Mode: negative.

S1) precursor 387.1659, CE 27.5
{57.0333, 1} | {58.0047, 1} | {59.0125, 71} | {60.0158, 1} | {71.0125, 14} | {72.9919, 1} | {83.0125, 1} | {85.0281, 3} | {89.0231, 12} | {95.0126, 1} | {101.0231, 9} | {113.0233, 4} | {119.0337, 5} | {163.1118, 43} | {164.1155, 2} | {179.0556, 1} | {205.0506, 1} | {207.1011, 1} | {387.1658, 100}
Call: Ion formula probably C18H27O9-. The call may need more than this one scan.

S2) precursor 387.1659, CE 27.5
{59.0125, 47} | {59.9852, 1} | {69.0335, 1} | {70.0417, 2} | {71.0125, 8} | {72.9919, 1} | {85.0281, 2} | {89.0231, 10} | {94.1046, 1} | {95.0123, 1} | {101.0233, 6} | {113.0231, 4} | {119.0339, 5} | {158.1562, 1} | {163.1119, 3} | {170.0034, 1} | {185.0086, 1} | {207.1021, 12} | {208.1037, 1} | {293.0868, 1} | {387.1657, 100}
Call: Ion formula probably C18H27O9-. The call may need more than this one scan.

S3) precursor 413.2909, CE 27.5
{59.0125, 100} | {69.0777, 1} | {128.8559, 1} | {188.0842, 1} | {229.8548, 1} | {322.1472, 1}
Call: Ion C23H41O6-, likely [M-H]- of C23H42O6; structure open.

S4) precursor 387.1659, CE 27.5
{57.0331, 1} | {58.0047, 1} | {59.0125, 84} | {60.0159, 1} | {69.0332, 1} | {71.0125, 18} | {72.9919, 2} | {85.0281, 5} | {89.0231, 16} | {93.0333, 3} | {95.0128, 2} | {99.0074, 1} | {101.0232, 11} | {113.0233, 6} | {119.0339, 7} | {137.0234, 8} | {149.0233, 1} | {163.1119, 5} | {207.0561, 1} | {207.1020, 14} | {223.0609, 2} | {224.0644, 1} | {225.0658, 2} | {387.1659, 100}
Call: Ion formula probably C18H27O9-. The call may need more than this one scan.

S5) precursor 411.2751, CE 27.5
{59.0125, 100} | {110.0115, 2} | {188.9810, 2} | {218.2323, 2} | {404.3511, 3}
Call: Ion C23H39O6-, likely [M-H]- of C23H40O6; structure open.

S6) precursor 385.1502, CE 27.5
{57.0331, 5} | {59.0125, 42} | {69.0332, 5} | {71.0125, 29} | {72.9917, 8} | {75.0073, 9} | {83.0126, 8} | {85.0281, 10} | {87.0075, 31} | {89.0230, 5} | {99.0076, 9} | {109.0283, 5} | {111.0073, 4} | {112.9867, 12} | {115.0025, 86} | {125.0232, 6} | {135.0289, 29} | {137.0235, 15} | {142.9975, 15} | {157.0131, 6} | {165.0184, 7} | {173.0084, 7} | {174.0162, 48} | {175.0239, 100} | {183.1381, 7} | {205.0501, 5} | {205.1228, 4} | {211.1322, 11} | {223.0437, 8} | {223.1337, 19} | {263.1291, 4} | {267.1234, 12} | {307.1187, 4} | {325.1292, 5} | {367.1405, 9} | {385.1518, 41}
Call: Ion C18H25O9-, likely [M-H]- of C18H26O9; structure open.

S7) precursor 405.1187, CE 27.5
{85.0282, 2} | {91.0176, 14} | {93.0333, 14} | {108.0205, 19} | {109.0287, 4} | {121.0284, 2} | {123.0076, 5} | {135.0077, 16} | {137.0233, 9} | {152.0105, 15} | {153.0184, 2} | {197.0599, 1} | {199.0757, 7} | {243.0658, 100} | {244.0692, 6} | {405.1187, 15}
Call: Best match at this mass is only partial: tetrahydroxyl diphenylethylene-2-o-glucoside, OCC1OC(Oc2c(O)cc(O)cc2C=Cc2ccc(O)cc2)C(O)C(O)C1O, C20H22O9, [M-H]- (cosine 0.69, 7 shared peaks). Precursor loses C6H10O5 to 243.0658. Fragments with one fitting formula: 108.0205 C4H2N3O-.

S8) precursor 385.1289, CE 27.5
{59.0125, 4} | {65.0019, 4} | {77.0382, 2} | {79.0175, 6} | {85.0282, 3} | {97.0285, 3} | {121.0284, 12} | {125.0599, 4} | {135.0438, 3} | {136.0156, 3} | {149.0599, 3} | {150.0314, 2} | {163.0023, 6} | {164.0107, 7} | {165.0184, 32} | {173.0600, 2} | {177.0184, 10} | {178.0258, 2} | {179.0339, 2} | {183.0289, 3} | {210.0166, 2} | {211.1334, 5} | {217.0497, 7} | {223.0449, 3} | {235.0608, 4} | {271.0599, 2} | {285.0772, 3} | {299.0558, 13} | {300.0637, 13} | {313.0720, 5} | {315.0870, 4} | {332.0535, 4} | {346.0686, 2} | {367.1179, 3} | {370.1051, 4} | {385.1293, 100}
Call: Ion C21H21O7-, likely [M-H]- of C21H22O7; structure open.

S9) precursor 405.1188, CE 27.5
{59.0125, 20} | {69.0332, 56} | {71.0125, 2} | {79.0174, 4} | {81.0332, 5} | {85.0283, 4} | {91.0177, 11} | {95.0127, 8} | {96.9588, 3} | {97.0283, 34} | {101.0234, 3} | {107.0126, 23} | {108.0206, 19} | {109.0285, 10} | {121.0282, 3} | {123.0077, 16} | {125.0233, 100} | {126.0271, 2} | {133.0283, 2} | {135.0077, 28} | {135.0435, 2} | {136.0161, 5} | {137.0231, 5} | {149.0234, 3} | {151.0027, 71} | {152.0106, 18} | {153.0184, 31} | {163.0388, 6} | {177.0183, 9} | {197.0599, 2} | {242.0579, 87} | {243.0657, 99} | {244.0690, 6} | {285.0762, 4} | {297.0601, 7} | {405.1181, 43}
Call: Precursor loses C6H10O5 to 243.0657. Fragments with one fitting formula: 108.0206 C4H2N3O-.

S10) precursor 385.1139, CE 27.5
{59.0125, 11} | {71.0125, 5} | {72.9917, 1} | {85.0282, 5} | {89.0231, 5} | {91.0176, 1} | {101.0232, 2} | {111.0075, 1} | {113.0232, 2} | {119.0127, 5} | {119.0336, 2} | {121.0286, 2} | {129.0184, 1} | {135.0440, 1} | {147.0077, 2} | {149.0234, 12} | {152.0105, 1} | {163.0390, 2} | {164.0469, 12} | {165.0188, 2} | {175.0028, 24} | {176.0065, 2} | {179.0705, 4} | {190.0263, 69} C10H6O4-• | {191.0305, 4} | {193.0136, 3} | {205.0500, 100} C11H9O4- | {206.0537, 6} | {208.0369, 8} | {221.0813, 2} | {223.0614, 31} C11H11O5- | {224.0641, 2} | {247.0609, 5} C13H11O5- | {265.0721, 3} | {325.0923, 2} | {385.1141, 5} C17H21O10- (precursor)
Call: Ion formula probably C17H21O10-. The call may need more than this one scan. Confidence 0.75.

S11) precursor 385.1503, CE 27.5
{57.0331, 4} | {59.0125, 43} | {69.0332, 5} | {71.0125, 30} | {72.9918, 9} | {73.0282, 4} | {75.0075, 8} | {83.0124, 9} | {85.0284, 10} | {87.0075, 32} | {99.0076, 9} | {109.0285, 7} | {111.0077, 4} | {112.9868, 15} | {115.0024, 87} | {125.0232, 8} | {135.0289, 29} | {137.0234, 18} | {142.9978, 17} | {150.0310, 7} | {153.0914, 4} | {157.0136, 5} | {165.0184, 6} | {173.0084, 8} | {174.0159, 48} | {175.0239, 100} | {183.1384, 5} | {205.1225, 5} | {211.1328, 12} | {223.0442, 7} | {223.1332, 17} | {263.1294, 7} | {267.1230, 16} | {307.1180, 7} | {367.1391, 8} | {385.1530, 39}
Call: Ion C18H25O9-, likely [M-H]- of C18H26O9; structure open.

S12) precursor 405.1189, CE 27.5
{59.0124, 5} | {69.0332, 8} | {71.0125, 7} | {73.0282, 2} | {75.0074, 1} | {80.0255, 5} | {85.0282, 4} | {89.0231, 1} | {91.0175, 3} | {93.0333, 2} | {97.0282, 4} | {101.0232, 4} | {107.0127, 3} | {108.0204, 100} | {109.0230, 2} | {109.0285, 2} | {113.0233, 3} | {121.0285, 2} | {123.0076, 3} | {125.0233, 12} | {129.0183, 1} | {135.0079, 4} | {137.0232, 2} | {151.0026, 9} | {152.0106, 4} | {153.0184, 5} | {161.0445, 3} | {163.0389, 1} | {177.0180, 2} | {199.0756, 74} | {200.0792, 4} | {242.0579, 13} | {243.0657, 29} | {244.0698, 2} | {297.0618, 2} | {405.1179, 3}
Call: Precursor loses C6H10O5 to 243.0657. Fragments with one fitting formula: 108.0204 C4H2N3O-.

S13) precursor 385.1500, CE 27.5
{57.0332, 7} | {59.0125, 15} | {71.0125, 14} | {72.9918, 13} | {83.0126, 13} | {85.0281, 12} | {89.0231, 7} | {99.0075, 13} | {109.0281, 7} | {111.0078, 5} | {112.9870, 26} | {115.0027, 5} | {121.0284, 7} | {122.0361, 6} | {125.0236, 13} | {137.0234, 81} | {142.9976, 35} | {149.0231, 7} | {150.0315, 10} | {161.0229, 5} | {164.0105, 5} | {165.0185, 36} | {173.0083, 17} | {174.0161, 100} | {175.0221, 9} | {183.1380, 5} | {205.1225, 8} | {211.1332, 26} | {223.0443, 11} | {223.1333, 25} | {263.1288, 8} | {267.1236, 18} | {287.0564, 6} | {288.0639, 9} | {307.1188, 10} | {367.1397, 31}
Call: Precursor loses H2O to 367.1397. Fragments with one fitting formula: 150.0315 C6H4N3O2-, 122.0361 C5H4N3O-.

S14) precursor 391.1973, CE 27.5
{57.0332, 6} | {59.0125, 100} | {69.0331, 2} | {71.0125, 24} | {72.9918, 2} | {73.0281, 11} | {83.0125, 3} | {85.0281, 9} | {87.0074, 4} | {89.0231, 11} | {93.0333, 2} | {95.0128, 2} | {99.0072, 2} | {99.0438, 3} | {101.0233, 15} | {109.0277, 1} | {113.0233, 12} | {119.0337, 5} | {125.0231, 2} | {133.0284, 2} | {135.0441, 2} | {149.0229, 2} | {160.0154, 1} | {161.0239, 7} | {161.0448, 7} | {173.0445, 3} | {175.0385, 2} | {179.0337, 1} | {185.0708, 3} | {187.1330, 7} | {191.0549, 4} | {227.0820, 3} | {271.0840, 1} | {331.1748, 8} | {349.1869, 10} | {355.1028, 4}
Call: Ion formula probably C18H31O9-. The call may need more than this one scan.

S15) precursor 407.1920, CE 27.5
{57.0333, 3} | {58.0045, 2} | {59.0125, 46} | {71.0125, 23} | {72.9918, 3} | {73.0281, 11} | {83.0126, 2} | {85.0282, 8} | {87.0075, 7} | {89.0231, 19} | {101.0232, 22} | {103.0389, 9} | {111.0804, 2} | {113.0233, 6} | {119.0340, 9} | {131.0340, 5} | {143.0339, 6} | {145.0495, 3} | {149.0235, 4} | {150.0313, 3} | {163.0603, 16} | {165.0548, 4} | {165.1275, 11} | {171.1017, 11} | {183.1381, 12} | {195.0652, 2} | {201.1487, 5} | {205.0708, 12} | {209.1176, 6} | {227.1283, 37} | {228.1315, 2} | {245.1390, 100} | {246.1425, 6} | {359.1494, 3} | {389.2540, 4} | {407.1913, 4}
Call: Precursor loses C6H10O5 to 245.1390, C6H12O6 to 227.1283.

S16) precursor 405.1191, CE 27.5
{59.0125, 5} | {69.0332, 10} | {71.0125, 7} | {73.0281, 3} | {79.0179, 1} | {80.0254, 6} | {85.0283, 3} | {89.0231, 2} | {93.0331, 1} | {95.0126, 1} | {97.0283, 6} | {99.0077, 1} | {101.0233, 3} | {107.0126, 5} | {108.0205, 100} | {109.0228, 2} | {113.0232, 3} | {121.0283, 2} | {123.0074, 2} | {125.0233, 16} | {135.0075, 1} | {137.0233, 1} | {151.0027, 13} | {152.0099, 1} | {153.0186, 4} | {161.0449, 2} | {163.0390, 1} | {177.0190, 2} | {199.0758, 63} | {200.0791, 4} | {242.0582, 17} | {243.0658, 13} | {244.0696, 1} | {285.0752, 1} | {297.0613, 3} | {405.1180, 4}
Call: Composition C20H21O9-; not identified further.

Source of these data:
Species named by the depositors: Wisteria sinensis
MS platform: Q Exactive
Project: Reference metabolome of Wisteria sinensis, several tissues, redundant spectra removed
